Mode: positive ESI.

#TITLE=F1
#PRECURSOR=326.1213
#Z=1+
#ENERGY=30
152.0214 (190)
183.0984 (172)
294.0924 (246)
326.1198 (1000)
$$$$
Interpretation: Best ion formula, uncertain: C18H17N2O4+. The selected precursor is its M+1 isotope peak. Retention time: 4.6 min.

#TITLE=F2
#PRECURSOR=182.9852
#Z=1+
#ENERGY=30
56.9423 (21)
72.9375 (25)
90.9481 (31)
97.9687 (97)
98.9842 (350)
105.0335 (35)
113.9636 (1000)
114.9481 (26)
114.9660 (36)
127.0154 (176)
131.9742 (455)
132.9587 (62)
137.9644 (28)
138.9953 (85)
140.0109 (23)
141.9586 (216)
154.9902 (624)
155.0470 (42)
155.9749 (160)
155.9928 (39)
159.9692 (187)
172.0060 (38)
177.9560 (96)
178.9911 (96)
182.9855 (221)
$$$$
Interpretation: Reads as inorganic or metal-containing ion. (p = 0.80). Retention time: 4.7 min.

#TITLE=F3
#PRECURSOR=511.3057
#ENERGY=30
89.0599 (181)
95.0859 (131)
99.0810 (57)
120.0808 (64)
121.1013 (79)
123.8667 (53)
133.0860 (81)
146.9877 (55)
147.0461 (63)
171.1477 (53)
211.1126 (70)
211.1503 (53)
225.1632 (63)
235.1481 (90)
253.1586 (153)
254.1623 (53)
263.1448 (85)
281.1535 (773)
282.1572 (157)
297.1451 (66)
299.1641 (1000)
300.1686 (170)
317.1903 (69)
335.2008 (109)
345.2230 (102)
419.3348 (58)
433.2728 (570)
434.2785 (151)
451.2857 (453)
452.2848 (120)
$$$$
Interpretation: Best ion formula, uncertain: C31H43O6+. (p = 0.67). Retention time: 4.7 min.
Peak formulas, by exact mass: 95.0859 C7H11+ | 99.0810 C6H11O+ | 121.1013 C9H13+ | 211.1126 C15H15O+ | 225.1632 C17H21+ | 235.1481 C18H19+ | 253.1586 C18H21O+ | 281.1535 C19H21O2+ | 299.1641 C19H23O3+ | 317.1903 C23H25O+ | 335.2008 C23H27O2+ | 433.2728 C29H37O3+ loss of C2H6O3 | 451.2857 C29H39O4+ loss of C2H4O2

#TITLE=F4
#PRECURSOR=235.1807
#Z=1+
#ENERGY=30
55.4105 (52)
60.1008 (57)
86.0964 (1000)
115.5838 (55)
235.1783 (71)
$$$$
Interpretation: Likely formula C14H22N2O ([M+H]+, ion C14H23N2O+). A better scan would help confirm this. (p = 0.92). Retention time: 4.7 min.
Peak formulas, by exact mass: 86.0964 C5H12N+ | 235.1783 precursor

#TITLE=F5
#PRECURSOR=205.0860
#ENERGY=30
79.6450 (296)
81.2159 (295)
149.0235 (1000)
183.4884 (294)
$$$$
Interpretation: Ion formula C12H13O3+; adduct and structure open. A better scan would help confirm this. (p = 0.97). Retention time: 4.7 min.
Peak formulas, by exact mass: 149.0235 C8H5O3+ loss of C4H8
Structure candidates for C12H14O4 [M+H-H2O]+, most likely first: Monobutyl phthalate, CCCCOC(=O)c1ccccc1C(=O)O 13% | other 87%

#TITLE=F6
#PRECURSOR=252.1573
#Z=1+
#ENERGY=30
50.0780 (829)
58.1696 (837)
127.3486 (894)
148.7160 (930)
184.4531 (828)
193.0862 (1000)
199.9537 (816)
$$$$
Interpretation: Ion formula C12H23NNaO3+; adduct and structure open. Another ion of the same compound would help confirm this. Some main peaks are unassigned, so the spectrum may be mixed. Retention time: 4.7 min.

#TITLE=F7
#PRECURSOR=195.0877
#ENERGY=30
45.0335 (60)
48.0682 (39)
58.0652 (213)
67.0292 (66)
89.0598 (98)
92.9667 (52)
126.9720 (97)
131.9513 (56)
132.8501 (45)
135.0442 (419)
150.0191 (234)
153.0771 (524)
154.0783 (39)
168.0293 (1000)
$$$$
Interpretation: Best ion formula, uncertain: C8H11N4O2+. Retention time: 4.7 min.

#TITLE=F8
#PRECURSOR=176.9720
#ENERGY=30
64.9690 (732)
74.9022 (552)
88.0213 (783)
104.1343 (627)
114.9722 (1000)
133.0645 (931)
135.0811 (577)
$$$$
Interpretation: Reads as inorganic or metal-containing ion. A better scan would help confirm this. (p = 0.78). Retention time: 4.7 min.

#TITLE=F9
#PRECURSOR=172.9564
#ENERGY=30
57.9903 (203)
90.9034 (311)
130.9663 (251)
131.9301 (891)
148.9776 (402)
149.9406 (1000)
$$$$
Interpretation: Reads as inorganic or metal-containing ion. (p = 0.80) The spectrum may be mixed. Retention time: 4.7 min.

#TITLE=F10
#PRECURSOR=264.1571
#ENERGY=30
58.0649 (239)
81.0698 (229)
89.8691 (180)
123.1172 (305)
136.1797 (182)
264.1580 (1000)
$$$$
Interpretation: Best ion formula, uncertain: C13H23NNaO3+. Another ion of the same compound would help confirm this. (p = 0.87). Retention time: 4.7 min.
Peak formulas, by exact mass: 58.0649 C3H8N+ | 81.0698 C6H9+ | 123.1172 C9H15+ | 264.1580 precursor

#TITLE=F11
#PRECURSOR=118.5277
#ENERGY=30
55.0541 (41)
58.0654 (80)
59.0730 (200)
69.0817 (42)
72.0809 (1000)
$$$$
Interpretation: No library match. No confident formula. The spectrum may be mixed. Retention time: 4.7 min.

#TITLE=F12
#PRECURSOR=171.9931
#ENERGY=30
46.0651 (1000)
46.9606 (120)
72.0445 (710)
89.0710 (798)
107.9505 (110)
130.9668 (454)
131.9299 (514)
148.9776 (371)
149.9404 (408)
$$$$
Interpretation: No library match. No confident formula. Retention time: 4.7 min.

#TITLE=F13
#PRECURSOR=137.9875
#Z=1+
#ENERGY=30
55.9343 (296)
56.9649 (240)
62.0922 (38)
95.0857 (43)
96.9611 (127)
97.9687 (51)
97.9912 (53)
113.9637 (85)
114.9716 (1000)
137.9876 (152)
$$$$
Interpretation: Reads as inorganic or metal-containing ion. (p = 0.80). Retention time: 4.7 min.

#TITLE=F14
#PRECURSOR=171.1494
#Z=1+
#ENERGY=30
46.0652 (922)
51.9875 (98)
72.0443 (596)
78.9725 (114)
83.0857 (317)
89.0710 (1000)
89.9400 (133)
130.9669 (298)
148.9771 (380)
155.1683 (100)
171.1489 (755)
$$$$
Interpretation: [M+H]+ of C9H18N2O, probably 3-Cyclohexyl-1,1-dimethylurea, CN(C)C(=O)NC1CCCCC1. (p = 0.87). Retention time: 4.7 min.
Peak formulas, by exact mass: 46.0652 C2H8N+ | 72.0443 C3H6NO+ loss of C6H13N | 83.0857 C6H11+ (*C1CCCCC1) | 89.0710 C3H9N2O+ loss of C6H10 | 171.1489 precursor
Structure candidates for C9H18N2O [M+H]+, most likely first: 3-Cyclohexyl-1,1-dimethylurea, CN(C)C(=O)NC1CCCCC1 87% | other 13%

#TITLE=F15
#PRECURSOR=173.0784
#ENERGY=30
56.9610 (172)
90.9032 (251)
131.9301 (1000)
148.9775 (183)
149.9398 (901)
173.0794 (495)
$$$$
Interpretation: Reads as inorganic or metal-containing ion. A better scan would help confirm this. (p = 0.78) The spectrum may be mixed. Retention time: 4.7 min.

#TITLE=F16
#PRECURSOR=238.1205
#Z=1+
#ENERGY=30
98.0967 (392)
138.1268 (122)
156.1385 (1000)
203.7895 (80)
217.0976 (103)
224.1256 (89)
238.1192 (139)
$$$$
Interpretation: Best ion formula, uncertain: C11H21KNO2+. Another ion of the same compound would help confirm this. (p = 0.89). Retention time: 4.7 min.
Peak formulas, by exact mass: 98.0967 C6H12N+ | 138.1268 C9H16N+ loss of C2H5KO2 | 156.1385 C9H18NO+ loss of C2H3KO | 238.1192 precursor

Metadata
Mass spectrometer: Thermo Orbitrap Exploris 120
Group: thermophile
Strain: isolate ER1
Material: sterilized milk culture
Treatment: thermophilic isolate inoculated, 55 C for 48 hours
Method: positive ion mode
Sample: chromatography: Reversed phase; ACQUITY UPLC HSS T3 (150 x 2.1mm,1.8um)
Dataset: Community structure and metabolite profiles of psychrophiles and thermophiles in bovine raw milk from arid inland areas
